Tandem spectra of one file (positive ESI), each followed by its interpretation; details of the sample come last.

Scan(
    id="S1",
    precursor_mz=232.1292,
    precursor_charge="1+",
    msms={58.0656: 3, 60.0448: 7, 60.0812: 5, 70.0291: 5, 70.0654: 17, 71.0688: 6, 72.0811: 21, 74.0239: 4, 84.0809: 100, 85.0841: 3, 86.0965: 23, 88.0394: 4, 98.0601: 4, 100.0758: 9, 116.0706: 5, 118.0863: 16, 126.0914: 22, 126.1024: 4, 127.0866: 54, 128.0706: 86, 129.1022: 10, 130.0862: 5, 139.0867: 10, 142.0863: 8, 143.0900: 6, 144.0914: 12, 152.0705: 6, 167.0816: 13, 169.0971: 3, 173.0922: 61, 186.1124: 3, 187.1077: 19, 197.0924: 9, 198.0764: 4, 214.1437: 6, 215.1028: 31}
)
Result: [M+H]+ of C9H17N3O4; best candidate, uncertain: N-acetylhomocitrulline, CC(=O)NC(CCCCNC(N)=O)C(=O)O. RT = 25 s.
Peaks: 60.0448 C2H6NO+; 60.0812 C3H10N+; 70.0291 C3H4NO+; 70.0654 C4H8N+; 72.0811 C4H10N+; 84.0809 C5H10N+; 86.0965 C5H12N+; 88.0394 C3H6NO2+; 100.0758 C5H10NO+; 116.0706 C5H10NO2+; 118.0863 C5H12NO2+; 126.0914 C7H12NO+; 127.0866 C6H11N2O+; 128.0706 C6H10NO2+; 129.1022 C6H13N2O+; 130.0862 C6H12NO2+; 139.0867 C7H11N2O+; 142.0863 C7H12NO2+; 152.0705 C8H10NO2+; 167.0816 C8H11N2O2+; 173.0922 C7H13N2O3+; 187.1077 C8H15N2O3+; 197.0924 C9H13N2O3+; 215.1028 C9H15N2O4+
Chance of each structure for C9H17N3O4 [M+H]+: 55% N-acetylhomocitrulline, CC(=O)NC(CCCCNC(N)=O)C(=O)O; 4% 6-acetamido-2-(carbamoylamino)hexanoic acid, CC(=O)NCCCCC(NC(N)=O)C(=O)O; 41% something else

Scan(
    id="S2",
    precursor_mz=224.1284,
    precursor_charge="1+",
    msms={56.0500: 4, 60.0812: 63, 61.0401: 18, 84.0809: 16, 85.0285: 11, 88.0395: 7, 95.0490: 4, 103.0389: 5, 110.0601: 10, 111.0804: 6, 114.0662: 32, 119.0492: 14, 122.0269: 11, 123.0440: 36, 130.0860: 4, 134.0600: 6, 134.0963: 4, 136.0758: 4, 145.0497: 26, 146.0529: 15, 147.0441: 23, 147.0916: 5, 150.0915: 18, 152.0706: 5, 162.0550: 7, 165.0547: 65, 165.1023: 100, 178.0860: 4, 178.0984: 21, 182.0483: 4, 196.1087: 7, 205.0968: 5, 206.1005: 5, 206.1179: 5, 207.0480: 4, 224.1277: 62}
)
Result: Ion formula probably C12H18NO3+. A better scan would help confirm this. RT = 25 s.
Peaks: 56.0500 C3H6N+; 60.0812 C3H10N+; 84.0809 C5H10N+; 85.0285 C4H5O2+; 88.0395 C3H6NO2+; 103.0389 C4H7O3+; 110.0601 C6H8NO+; 111.0804 C7H11O+; 119.0492 C8H7O+; 123.0440 C7H7O2+; 134.0600 C8H8NO+; 136.0758 C8H10NO+; 147.0441 C9H7O2+; 150.0915 C9H12NO+; 152.0706 C8H10NO2+; 162.0550 C9H8NO2+; 165.0547 C9H9O3+; 178.0984 C11H14O2+•; 206.1179 C12H16NO2+; 224.1277 C12H18NO3+ (precursor)

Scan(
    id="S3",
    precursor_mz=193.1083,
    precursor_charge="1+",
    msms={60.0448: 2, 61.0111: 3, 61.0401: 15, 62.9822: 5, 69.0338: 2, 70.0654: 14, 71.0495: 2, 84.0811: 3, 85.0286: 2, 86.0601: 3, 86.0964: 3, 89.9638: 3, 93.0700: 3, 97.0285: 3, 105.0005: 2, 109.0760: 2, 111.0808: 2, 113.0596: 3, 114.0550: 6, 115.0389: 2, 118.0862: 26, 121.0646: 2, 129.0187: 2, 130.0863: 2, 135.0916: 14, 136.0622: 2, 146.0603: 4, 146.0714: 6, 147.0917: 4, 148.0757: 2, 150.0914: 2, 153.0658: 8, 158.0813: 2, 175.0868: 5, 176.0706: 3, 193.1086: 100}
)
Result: Ion formula probably C9H13N4O+. Another ion of the same compound would help confirm this. RT = 25 s

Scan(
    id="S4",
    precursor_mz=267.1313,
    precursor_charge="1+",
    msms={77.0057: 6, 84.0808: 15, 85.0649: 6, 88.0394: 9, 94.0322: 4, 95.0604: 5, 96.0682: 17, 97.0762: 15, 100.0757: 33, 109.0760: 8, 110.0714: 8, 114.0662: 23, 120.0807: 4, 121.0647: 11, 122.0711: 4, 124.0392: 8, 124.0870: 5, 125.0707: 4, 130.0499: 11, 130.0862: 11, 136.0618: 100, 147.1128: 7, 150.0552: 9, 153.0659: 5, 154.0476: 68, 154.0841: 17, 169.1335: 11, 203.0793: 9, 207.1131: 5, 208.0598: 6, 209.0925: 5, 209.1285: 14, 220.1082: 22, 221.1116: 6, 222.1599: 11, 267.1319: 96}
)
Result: C11H20N2NaO4+; most likely C11H20N2O4 as [M+Na]+. No structure assigned. Class: Carboxylic acids and derivatives. RT = 25 s.
Peaks: 84.0808 C5H10N+; 85.0649 C5H9O+; 88.0394 C3H6NO2+; 95.0604 C5H7N2+; 97.0762 C5H9N2+; 100.0757 C5H10NO+; 109.0760 C6H9N2+; 121.0647 C8H9O+; 124.0392 C6H6NO2+; 125.0707 C6H9N2O+; 130.0499 C5H8NO3+; 130.0862 C6H12NO2+; 147.1128 C6H15N2O2+; 150.0552 C8H8NO2+; 153.0659 C7H9N2O2+; 154.0476 C5H9NNaO3+; 154.0841 C6H13NNaO2+; 169.1335 C9H17N2O+; 207.1131 C11H15N2O2+; 209.1285 C11H17N2O2+; 267.1319 C11H20N2NaO4+ (precursor)

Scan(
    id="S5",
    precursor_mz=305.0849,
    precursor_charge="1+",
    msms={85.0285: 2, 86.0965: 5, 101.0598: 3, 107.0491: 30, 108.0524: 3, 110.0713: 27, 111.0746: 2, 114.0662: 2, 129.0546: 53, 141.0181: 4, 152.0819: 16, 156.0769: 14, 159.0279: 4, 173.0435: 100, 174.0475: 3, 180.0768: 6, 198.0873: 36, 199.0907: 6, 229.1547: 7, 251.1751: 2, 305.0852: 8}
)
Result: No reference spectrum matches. Formula: undetermined. Neutral losses: C5H8O4 to 173.0435. By mass alone: 156.0769 C6H10N3O2+, 152.0819 C7H10N3O+, 129.0546 C6H9O3+, 110.0713 C5H8N3+, 107.0491 C7H7O+. Often a marker: 110.0713 (histidine immonium); isomers are possible. RT = 26 s

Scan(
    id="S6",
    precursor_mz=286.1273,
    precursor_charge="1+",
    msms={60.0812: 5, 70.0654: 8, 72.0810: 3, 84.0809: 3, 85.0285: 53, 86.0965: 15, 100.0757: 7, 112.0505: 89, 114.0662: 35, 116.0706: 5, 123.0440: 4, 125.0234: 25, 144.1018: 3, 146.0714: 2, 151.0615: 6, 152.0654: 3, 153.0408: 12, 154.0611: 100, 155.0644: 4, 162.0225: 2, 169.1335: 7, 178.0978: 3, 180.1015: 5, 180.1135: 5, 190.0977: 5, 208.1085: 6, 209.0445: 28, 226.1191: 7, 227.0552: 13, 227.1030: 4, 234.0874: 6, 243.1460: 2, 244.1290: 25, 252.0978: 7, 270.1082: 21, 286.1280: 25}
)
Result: Ion formula probably C13H20NO6+. A better scan would help confirm this. RT = 27 s

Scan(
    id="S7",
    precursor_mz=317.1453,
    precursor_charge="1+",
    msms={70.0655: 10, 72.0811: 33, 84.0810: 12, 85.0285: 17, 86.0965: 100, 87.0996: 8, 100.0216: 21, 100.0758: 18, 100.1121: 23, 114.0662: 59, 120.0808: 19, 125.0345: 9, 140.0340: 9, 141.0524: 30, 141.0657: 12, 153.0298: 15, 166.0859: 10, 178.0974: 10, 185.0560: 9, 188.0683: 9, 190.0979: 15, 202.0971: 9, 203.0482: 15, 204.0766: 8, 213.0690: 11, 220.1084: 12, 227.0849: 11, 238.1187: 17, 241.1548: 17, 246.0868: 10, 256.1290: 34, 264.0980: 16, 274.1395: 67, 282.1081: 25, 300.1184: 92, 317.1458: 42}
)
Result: Ion formula probably C12H21N4O6+. RT = 27 s.
Peaks: 70.0655 C4H8N+; 72.0811 C4H10N+; 84.0810 C5H10N+; 85.0285 C4H5O2+; 86.0965 C5H12N+; 100.0758 C5H10NO+; 100.1121 C6H14N+; 114.0662 C4H8N3O+; 120.0808 C8H10N+; 125.0345 C5H5N2O2+; 140.0340 C6H6NO3+; 141.0524 C5H7N3O2+•; 141.0657 C6H9N2O2+; 153.0298 C6H5N2O3+; 166.0859 C9H12NO2+; 178.0974 C9H12N3O+; 185.0560 C7H9N2O4+; 190.0979 C10H12N3O+; 202.0971 C11H12N3O+; 204.0766 C10H10N3O2+; 220.1084 C11H14N3O2+; 238.1187 C11H16N3O3+; 246.0868 C12H12N3O3+; 256.1290 C11H18N3O4+; 264.0980 C12H14N3O4+; 274.1395 C11H20N3O5+; 282.1081 C12H16N3O5+; 300.1184 C12H18N3O6+; 317.1458 C12H21N4O6+ (precursor)

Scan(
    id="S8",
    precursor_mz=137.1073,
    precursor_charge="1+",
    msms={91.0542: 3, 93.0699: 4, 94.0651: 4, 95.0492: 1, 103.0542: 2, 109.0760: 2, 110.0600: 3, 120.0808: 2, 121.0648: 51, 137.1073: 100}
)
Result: Ion formula C8H13N2+; adduct and structure open. RT = 27 s

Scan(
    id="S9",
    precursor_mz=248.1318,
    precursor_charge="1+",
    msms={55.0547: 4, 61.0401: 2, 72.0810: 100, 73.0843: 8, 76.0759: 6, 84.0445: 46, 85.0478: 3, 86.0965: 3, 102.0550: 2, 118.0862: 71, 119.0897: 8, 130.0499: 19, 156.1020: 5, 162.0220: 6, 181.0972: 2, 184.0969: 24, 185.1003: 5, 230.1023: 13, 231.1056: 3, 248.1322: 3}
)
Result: [M+H]+ of C10H18N2O5; best candidate, uncertain: gamma-glutamylvaline, CC(C)C(NC(=O)CCC(N)C(=O)O)C(=O)O. Class: Carboxylic acids and derivatives. What was isolated is the M+1 isotope of that ion. RT = 28 s

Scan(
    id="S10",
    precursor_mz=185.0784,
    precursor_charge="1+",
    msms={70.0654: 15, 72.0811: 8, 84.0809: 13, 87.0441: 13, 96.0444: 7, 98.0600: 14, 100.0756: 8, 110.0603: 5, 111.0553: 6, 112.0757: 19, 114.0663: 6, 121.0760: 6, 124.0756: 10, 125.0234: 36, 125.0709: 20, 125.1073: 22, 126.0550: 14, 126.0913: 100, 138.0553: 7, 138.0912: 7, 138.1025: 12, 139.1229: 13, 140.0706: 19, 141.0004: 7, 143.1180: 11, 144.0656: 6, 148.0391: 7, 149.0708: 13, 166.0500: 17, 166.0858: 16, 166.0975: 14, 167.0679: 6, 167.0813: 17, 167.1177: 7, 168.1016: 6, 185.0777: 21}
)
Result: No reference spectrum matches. Formula: undetermined. By mass alone: 144.0656 C6H10NO3+, 140.0706 C7H10NO2+, 138.0553 C7H8NO2+, 126.0550 C6H8NO2+, 125.0709 C6H9N2O+, 125.0234 C6H5O3+, 121.0760 C7H9N2+, 114.0663 C4H8N3O+, 112.0757 C6H10NO+, 111.0553 C5H7N2O+, 110.0603 C6H8NO+, 87.0441 C4H7O2+. RT = 30 s

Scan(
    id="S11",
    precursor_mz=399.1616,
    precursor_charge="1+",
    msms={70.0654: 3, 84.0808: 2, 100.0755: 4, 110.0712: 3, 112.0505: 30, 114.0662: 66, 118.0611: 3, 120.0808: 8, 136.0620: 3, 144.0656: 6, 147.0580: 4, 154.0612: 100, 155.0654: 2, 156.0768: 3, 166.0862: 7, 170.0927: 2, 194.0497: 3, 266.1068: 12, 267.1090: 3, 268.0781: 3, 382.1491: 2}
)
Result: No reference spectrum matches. Candidate ion formulas, none certain: C15H23N6O7+ (82% of fragment height). By mass alone: 154.0612 C6H8N3O2+, 144.0656 C6H10NO3+, 120.0808 C8H10N+, 114.0662 C4H8N3O+, 112.0505 C4H6N3O+. RT = 30 s

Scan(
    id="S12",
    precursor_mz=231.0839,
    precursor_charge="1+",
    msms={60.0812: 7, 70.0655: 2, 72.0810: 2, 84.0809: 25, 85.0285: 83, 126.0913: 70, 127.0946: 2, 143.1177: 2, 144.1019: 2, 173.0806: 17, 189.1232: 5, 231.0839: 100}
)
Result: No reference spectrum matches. Formula: undetermined. By mass alone: 126.0913 C7H12NO+, 84.0809 C5H10N+, 60.0812 C3H10N+. Often a marker: 84.0809 (lysine or pipecolate immonium); isomers are possible. RT = 31 s

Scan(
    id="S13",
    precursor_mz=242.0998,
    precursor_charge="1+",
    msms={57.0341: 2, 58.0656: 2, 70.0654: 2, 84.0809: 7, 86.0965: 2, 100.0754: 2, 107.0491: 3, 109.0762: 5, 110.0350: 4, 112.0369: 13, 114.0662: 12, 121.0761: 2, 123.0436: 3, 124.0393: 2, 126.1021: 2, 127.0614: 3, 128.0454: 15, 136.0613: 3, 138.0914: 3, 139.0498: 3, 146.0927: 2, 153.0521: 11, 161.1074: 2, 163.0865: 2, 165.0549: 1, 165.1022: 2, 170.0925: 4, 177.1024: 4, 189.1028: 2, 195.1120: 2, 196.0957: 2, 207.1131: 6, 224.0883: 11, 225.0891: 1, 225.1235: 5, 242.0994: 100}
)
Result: C9H17NNaO5+; most likely C9H17NO5 as [M+Na]+. No structure assigned. RT = 31 s

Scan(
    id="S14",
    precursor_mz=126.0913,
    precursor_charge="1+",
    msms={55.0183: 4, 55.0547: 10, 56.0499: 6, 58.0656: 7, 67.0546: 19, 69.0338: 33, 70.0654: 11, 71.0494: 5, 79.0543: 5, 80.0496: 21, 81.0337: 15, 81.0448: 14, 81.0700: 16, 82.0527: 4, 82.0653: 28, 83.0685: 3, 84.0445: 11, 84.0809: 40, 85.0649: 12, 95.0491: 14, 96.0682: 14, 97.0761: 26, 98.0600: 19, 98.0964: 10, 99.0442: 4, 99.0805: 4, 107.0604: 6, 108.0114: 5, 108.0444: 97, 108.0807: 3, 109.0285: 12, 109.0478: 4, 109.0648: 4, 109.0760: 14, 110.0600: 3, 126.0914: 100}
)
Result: Ion formula C7H12NO+; adduct and structure open. RT = 32 s.
Peaks: 55.0183 C3H3O+; 55.0547 C4H7+; 56.0499 C3H6N+; 58.0656 C3H8N+; 67.0546 C5H7+; 69.0338 C4H5O+; 70.0654 C4H8N+; 71.0494 C4H7O+; 79.0543 C6H7+; 80.0496 C5H6N+; 81.0337 C5H5O+; 81.0700 C6H9+; 82.0653 C5H8N+; 84.0445 C4H6NO+; 84.0809 C5H10N+; 85.0649 C5H9O+; 95.0491 C6H7O+; 98.0600 C5H8NO+; 98.0964 C6H12N+; 109.0648 C7H9O+; 126.0914 C7H12NO+ (precursor)

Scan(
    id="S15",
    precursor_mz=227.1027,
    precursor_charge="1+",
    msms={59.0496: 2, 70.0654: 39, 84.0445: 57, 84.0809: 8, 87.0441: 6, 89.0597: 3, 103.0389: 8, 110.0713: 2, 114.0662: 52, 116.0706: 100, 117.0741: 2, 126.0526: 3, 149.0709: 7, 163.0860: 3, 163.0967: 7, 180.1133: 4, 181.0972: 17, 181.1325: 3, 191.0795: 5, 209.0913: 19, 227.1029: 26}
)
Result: Tentatively PyroGlu-Pro, O=C1CCC(C(=O)N2CCCC2C(=O)O)N1 or a related isomer (C10H14N2O4, [M+H]+). RT = 32 s.
Peaks: 70.0654 C4H8N+; 84.0445 C4H6NO+; 84.0809 C5H10N+; 87.0441 C4H7O2+; 103.0389 C4H7O3+; 116.0706 C5H10NO2+; 149.0709 C8H9N2O+; 181.0972 C9H13N2O2+; 209.0913 C10H13N2O3+; 227.1029 C10H15N2O4+ (precursor)
Chance of each structure: 55% PyroGlu-Pro, O=C1CCC(C(=O)N2CCCC2C(=O)O)N1 as [M+H]+; 6% Glu-Pro, NC(CCC(=O)O)C(=O)N1CCCC1C(=O)O as [M+H-H2O]+; 39% something else

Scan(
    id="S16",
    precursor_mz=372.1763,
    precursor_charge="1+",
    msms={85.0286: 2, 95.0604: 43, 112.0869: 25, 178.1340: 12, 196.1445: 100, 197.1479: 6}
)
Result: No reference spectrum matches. Candidate ion formulas, none certain: C16H26N3O7+ (91% of fragment height). Assuming C16H26N3O7+: main product ions: 196.1445 C10H18N3O+, 178.1340 C10H16N3+, 112.0869 C5H10N3+, 95.0604 C5H7N2+. Neutral losses: C6H8O6 to 196.1445. RT = 32 s

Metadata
Source: Homo sapiens
MS platform: Q Exactive
Study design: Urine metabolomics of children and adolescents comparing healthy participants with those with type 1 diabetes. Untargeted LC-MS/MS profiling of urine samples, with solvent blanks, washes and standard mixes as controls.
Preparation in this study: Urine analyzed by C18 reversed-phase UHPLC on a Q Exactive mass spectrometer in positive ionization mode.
Sample metadata: method: C18 RP-UHPLC positive mode, Q Exactive; material: urine; clinical group: type 1 diabetes
Project: SEED Grants - - Urine
